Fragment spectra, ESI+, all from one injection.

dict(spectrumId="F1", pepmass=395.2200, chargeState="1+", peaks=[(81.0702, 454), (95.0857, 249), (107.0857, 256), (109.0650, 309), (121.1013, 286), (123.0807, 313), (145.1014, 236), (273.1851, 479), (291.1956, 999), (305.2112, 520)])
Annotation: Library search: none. Formula candidates: C23H32NaO4+ (score 0.12, explains 100%). Small ions: 145.1014 C11H13+, 123.0807 C8H11O+, 121.1013 C9H13+, 109.0650 C7H9O+, 107.0857 C8H11+, 95.0857 C7H11+, 81.0702 C6H9+. Observed at 8.8 min.

dict(spectrumId="F2", pepmass=486.2709, chargeState="1+", peaks=[(107.0857, 619, "C8H11+"), (115.0756, 450, "C6H11O2+"), (309.1486, 238), (313.1432, 508), (327.1595, 284), (331.1543, 999), (345.1704, 278), (355.1548, 465, "C21H23O5+"), (373.1656, 598, "C21H25O6+"), (387.1812, 231, "C22H27O6+ (loss of C2H13NO3)")])
Annotation: Ion formula probably C24H40NO9+. This scan alone may not settle the call. Observed at 8.8 min.

dict(spectrumId="F3", pepmass=386.2546, chargeState="1+", peaks=[(87.0442, 372, "C4H7O2+"), (121.0649, 352, "C8H9O+"), (133.0860, 36), (163.0755, 123, "C10H11O2+"), (177.1276, 534, "C12H17O+"), (207.1018, 999, "C12H15O3+"), (263.1642, 193), (313.1644, 144, "C16H25O6+ (loss of C4H11N)")])
Annotation: [M+NH4]+ of C20H32O6, probably Cc1cc(CCC(=O)OCCOCCOCCO)cc(C(C)(C)C)c1O. Observed at 8.8 min.
Possible structures for C20H32O6 [M+NH4]+ (probability): 0.80 Cc1cc(CCC(=O)OCCOCCOCCO)cc(C(C)(C)C)c1O; 0.20 none of these

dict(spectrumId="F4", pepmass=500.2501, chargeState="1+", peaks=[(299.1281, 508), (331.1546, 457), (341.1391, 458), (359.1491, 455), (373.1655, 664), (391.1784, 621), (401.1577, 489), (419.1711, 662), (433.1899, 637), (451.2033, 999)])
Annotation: Ion C24H38NO10+, likely [M+NH4]+ of C24H34O10; structure open. Observed at 8.8 min.

dict(spectrumId="F5", pepmass=338.2177, chargeState="1+", peaks=[(113.0599, 344, "C6H9O2+"), (117.0548, 349, "C5H9O3+"), (155.1069, 999, "C9H15O2+"), (186.0903, 74), (205.1224, 130, "C13H17O2+"), (246.1136, 67), (261.1856, 68), (278.1407, 111), (321.1697, 90), (321.2056, 68)])
Annotation: Ion C15H32NO7+, likely [M+NH4]+ of C15H28O7; structure open. This scan alone may not settle the call. Observed at 8.9 min.

dict(spectrumId="F6", pepmass=470.2400, peaks=[(117.0547, 637, "C5H9O3+"), (144.0658, 642), (155.1069, 654, "C9H15O2+"), (241.1229, 594, "C16H17O2+"), (269.1162, 597), (343.1541, 810, "C20H23O5+"), (361.1651, 639, "C20H25O6+"), (371.1489, 610, "C21H23O6+ (loss of C2H13NO3)"), (403.1745, 720, "C22H27O7+ (loss of CH9NO2)"), (421.1897, 999)])
Annotation: Composition C23H36NO9+; not identified further. Observed at 8.9 min.

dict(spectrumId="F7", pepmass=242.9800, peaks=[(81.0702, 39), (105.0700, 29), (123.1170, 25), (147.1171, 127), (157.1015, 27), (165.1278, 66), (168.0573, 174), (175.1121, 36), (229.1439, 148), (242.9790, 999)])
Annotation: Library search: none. No formula scored well. Observed at 8.9 min.

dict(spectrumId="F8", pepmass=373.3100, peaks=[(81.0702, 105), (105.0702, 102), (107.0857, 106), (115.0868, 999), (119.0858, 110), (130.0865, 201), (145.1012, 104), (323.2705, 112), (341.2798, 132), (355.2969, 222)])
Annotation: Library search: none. No formula scored well. Small ions: 145.1012 C11H13+, 130.0865 C6H12NO2+, 119.0858 C9H11+, 115.0868 C5H11N2O+, 107.0857 C8H11+, 105.0702 C8H9+, 81.0702 C6H9+. Observed at 8.9 min.

dict(spectrumId="F9", pepmass=361.2015, chargeState="1+", peaks=[(87.0443, 43, "C4H7O2+"), (105.0337, 999, "C7H5O+"), (129.0548, 41, "C6H9O3+"), (137.0236, 79, "C7H5O3+"), (149.0600, 120, "C9H9O2+"), (175.0393, 134, "C10H7O3+"), (193.0499, 181, "C10H9O4+"), (215.0707, 92, "C13H11O3+"), (251.0913, 77, "C13H15O5+"), (253.0863, 221)])
Annotation: Ion C21H29O5+, likely [M+H]+ of C21H28O5; structure open. Observed at 8.9 min.

dict(spectrumId="F10", pepmass=519.3149, chargeState="1+", peaks=[(95.0857, 66, "C7H11+"), (107.0858, 67, "C8H11+"), (109.1018, 70, "C8H13+"), (119.0858, 56, "C9H11+"), (133.1017, 74, "C10H13+"), (144.0815, 70), (145.1018, 62, "C11H13+"), (173.0965, 58, "C12H13O+"), (502.2977, 321), (519.3143, 999, "C24H48NaO10+ (precursor)")])
Annotation: Ion C24H48NaO10+, likely [M+Na]+ of C24H48O10; structure open. Another ion of the same compound would help confirm this. Observed at 9.0 min.

dict(spectrumId="F11", pepmass=464.2651, chargeState="1+", peaks=[(81.0701, 221, "C6H9+"), (96.0446, 313, "C5H6NO+"), (99.0442, 300, "C5H7O2+"), (105.0700, 205, "C8H9+"), (124.0396, 999, "C6H6NO2+"), (126.0552, 503, "C6H8NO2+"), (144.0658, 910, "C6H10NO3+"), (318.2072, 542, "C19H28NO3+"), (341.2329, 671, "C19H33O5+"), (366.2091, 748)])
Annotation: Ion formula probably C25H38NO7+. Observed at 9.0 min.

dict(spectrumId="F12", pepmass=558.3858, chargeState="1+", peaks=[(89.0599, 353, "C4H9O2+"), (93.0701, 76, "C7H9+"), (99.0442, 87, "C5H7O2+"), (133.0862, 263, "C6H13O3+"), (135.0808, 80, "C9H11O+"), (159.0810, 74, "C11H11O+"), (171.1382, 999, "C10H19O2+"), (431.1698, 84), (447.3447, 82), (503.2994, 277)])
Annotation: Tentatively CCCCCCCC(=O)OCCOCCOCCOCCOCCOCCOCCOCCOCCO (C26H52O11, [M+NH4]+). This scan alone may not settle the call. Observed at 9.0 min.
Possible structures for C26H52O11 [M+NH4]+ (probability): 0.69 CCCCCCCC(=O)OCCOCCOCCOCCOCCOCCOCCOCCOCCO; 0.05 CCCCC(CC)C(=O)OCCOCCOCCOCCOCCOCCOCCOCCOCCO; 0.26 none of these

dict(spectrumId="F13", pepmass=452.2284, chargeState="1+", peaks=[(95.0857, 215, "C7H11+"), (107.0858, 446, "C8H11+"), (297.1491, 289), (311.1280, 327), (325.1442, 271, "C20H21O4+"), (329.1391, 999), (343.1544, 299, "C20H23O5+"), (353.1389, 326, "C21H21O5+ (loss of C2H13NO3)"), (371.1496, 607, "C21H23O6+ (loss of C2H11NO2)"), (403.1750, 343, "C22H27O7+ (loss of CH7NO)")])
Annotation: Ion C23H34NO8+, likely [M+NH4]+ of C23H30O8; structure open. Observed at 9.1 min.

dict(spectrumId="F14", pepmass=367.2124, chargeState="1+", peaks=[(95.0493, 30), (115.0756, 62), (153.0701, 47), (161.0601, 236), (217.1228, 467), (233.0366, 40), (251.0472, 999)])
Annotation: Ion C20H31O6+, likely [M+H]+ of C20H30O6; structure open. Much of the strong signal is not assigned to this ion. Observed at 9.1 min.

dict(spectrumId="F15", pepmass=646.4388, chargeState="1+", peaks=[(87.0443, 63, "C4H7O2+"), (89.0599, 197, "C4H9O2+"), (99.0442, 48, "C5H7O2+"), (119.0857, 31), (133.0862, 131, "C6H13O3+"), (133.1013, 30), (149.0970, 33), (171.1384, 999, "C10H19O2+")])
Annotation: Tentatively CCCCCCCC(=O)OCCOCCOCCOCCOCCOCCOCCOCCOCCOCCOCCO (C30H60O13, [M+NH4]+). This scan alone may not settle the call. Observed at 9.1 min.
Possible structures for C30H60O13 [M+NH4]+ (probability): 0.68 CCCCCCCC(=O)OCCOCCOCCOCCOCCOCCOCCOCCOCCOCCOCCO; 0.07 CCCCC(CC)C(=O)OCCOCCOCCOCCOCCOCCOCCOCCOCCOCCOCCO; 0.25 none of these

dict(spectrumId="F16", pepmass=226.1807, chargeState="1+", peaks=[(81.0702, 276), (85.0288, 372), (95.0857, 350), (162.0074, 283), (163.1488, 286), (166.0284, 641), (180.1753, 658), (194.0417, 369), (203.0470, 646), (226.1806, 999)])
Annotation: Composition C13H24NO2+; not identified further. Observed at 9.1 min.

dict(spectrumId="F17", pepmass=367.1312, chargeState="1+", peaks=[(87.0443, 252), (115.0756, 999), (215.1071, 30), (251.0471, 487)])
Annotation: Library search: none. Formula candidates: C18H24O6P+ (score 0.28, explains 100%). Small ions: 115.0756 C6H11O2+, 87.0443 C4H7O2+. Observed at 9.1 min.

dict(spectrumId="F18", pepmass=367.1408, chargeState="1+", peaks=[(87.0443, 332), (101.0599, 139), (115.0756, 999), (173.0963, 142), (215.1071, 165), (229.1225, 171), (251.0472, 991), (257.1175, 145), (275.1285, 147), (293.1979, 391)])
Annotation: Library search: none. No formula scored well. Small ions: 115.0756 C6H11O2+, 101.0599 C5H9O2+, 87.0443 C4H7O2+. Observed at 9.1 min.

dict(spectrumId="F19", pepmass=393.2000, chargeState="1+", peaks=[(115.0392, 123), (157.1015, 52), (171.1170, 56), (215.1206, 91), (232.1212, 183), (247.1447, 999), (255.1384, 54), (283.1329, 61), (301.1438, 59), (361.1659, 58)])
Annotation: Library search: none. No formula scored well. Small ions: 171.1170 C13H15+, 157.1015 C12H13+, 115.0392 C5H7O3+. Observed at 9.1 min.

dict(spectrumId="F20", pepmass=454.2444, chargeState="1+", peaks=[(95.0857, 159, "C7H11+"), (107.0857, 570, "C8H11+"), (309.1484, 144, "C20H21O3+"), (313.1435, 321), (327.1595, 241, "C20H23O4+"), (331.1543, 999), (345.1702, 182, "C20H25O5+"), (355.1547, 425, "C21H23O5+ (loss of C2H13NO3)"), (373.1653, 671, "C21H25O6+ (loss of C2H11NO2)"), (405.1925, 159, "C22H29O7+ (loss of CH7NO)")])
Annotation: Ion C23H36NO8+, likely [M+NH4]+ of C23H32O8; structure open. Observed at 9.2 min.

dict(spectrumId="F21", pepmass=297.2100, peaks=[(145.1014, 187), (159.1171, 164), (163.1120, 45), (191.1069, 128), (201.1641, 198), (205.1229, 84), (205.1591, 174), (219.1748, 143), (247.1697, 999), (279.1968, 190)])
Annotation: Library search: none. No formula scored well. Observed at 9.2 min.

dict(spectrumId="F22", pepmass=361.1866, chargeState="1+", peaks=[(83.0494, 60, "C5H7O+"), (95.0857, 56, "C7H11+"), (97.0650, 65, "C6H9O+"), (111.0443, 381, "C6H7O2+"), (115.0756, 147, "C6H11O2+"), (129.0549, 137, "C6H9O3+"), (143.0707, 119, "C7H11O3+"), (161.0811, 73, "C7H13O4+"), (201.1125, 999, "C10H17O4+"), (329.1756, 56)])
Annotation: Ion C17H29O8+, likely [M+H]+ of C17H28O8; structure open. Observed at 9.2 min.

dict(spectrumId="F23", pepmass=281.1750, chargeState="1+", peaks=[(107.0856, 128, "C8H11+"), (111.0441, 104, "C6H7O2+"), (137.0598, 999, "C8H9O2+"), (175.1483, 68, "C13H19+"), (185.1327, 93, "C14H17+ (loss of C2H8O4)"), (203.1433, 116, "C14H19O+ (loss of C2H6O3)"), (213.1276, 89, "C15H17O+ (loss of CH8O3)"), (221.1535, 67, "C14H21O2+ (loss of C2H4O2)"), (249.1487, 318, "C15H21O3+ (loss of CH4O)"), (267.1592, 366, "C15H23O4+ (loss of CH2)")])
Annotation: Ion C16H25O4+, likely [M+H]+ of C16H24O4; structure open. Observed at 9.2 min.

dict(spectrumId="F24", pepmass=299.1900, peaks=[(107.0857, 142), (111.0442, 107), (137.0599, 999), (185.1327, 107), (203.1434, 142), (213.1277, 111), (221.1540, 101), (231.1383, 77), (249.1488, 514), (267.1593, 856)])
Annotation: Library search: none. No formula scored well. Small ions: 107.0857 C8H11+. Observed at 9.2 min.

dict(spectrumId="F25", pepmass=321.1679, chargeState="1+", peaks=[(159.1174, 65, "C12H15+"), (165.1278, 123, "C11H17O+"), (187.1121, 68, "C13H15O+"), (201.1278, 77, "C14H17O+"), (229.1225, 91, "C15H17O2+ (loss of CH9NaO3)"), (243.1386, 64, "C16H19O2+ (loss of H7NaO3)"), (261.1488, 83, "C16H21O3+ (loss of H5NaO2)"), (280.1887, 79), (289.1437, 90), (321.1679, 999, "C16H26NaO5+ (precursor)")])
Annotation: Ion formula probably C16H26NaO5+. Observed at 9.2 min.
Possible structures for C16H26O5 [M+Na]+ (probability): 0.24 Artemether, COC1OC2OC3(C)CCC4C(C)CCC(C1C)C24OO3; 0.05 COC1OC2OC3(C)OC24C(CC3O)C(C)CCC4C1C; 0.71 none of these

dict(spectrumId="F26", pepmass=281.2114, chargeState="1+", peaks=[(99.0807, 281, "C6H11O+"), (119.0858, 215, "C9H11+"), (133.1014, 267, "C10H13+"), (137.0600, 354, "C8H9O2+"), (147.0806, 202, "C10H11O+"), (151.1121, 999, "C10H15O+"), (189.0916, 235), (249.1494, 461), (249.1857, 556, "C16H25O2+ (loss of CH4O)"), (281.2110, 684, "C17H29O3+ (precursor)")])
Annotation: Ion C17H29O3+, likely [M+H]+ of C17H28O3; structure open. Observed at 9.3 min.

dict(spectrumId="F27", pepmass=322.2229, chargeState="1+", peaks=[(89.0599, 156, "C4H9O2+"), (111.0442, 310, "C6H7O2+"), (115.0756, 188, "C6H11O2+"), (129.0548, 134, "C6H9O3+"), (143.0706, 177, "C7H11O3+"), (145.1226, 186, "C8H17O2+"), (155.0706, 275, "C8H11O3+"), (161.0812, 209, "C7H13O4+"), (163.1332, 123, "C8H19O3+"), (187.0968, 999)])
Annotation: Composition C15H32NO6+; not identified further. Observed at 9.3 min.

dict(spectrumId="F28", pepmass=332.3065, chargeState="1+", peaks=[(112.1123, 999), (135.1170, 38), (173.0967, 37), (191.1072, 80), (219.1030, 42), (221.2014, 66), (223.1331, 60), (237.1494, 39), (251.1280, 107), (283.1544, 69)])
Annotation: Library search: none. Formula candidates: C21H38N3+ (score 0.23, explains 47%). Small ions: 112.1123 C7H14N+. Observed at 9.4 min.

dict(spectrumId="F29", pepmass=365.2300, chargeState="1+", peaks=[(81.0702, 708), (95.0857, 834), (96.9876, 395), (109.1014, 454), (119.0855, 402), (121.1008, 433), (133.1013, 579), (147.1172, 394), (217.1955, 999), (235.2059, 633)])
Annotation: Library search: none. No formula scored well. Small ions: 147.1172 C11H15+, 133.1013 C10H13+, 119.0855 C9H11+, 109.1014 C8H13+, 95.0857 C7H11+, 81.0702 C6H9+. Observed at 9.4 min.

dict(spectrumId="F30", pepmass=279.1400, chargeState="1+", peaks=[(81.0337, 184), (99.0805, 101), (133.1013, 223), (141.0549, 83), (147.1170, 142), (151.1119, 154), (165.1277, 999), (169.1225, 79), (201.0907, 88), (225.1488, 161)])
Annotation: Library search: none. No formula scored well. Small ions: 169.1225 C10H17O2+, 165.1277 C11H17O+, 151.1119 C10H15O+, 147.1170 C11H15+, 133.1013 C10H13+, 99.0805 C6H11O+, 81.0337 C5H5O+. Observed at 9.5 min.

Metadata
Source given for the study: environmental samples
Instrument: Q Exactive
Material: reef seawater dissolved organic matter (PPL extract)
Setting: coral reef, Moorea
Extract: solid-phase extraction (PPL)
Dataset: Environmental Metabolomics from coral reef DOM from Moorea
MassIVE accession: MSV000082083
